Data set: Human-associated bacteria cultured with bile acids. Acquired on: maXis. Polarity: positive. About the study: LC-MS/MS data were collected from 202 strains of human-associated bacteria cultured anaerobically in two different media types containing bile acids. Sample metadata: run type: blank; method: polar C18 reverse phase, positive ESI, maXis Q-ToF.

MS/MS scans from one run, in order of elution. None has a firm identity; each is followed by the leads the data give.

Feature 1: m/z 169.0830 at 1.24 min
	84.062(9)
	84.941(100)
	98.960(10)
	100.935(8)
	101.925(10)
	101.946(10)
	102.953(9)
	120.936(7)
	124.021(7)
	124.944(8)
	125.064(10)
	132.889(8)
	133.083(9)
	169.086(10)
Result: Ion formula probably C5H9N6O+. Another ion of the same compound would help confirm this. Some main peaks are unassigned, so the spectrum may be mixed.

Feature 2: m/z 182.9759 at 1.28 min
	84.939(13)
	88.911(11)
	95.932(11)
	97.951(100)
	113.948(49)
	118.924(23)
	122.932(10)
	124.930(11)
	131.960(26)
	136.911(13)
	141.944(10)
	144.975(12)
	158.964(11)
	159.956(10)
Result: Reads as inorganic or metal-containing ion.

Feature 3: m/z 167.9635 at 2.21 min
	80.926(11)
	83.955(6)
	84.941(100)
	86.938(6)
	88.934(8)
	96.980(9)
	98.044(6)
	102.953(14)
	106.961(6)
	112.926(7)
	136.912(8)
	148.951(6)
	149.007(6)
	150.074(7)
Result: Reads as inorganic or metal-containing ion.

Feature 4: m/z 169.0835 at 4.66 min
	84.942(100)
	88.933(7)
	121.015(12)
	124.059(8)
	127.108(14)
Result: Ion formula probably C7H14NaO3+. Some main peaks are unassigned, so the spectrum may be mixed.
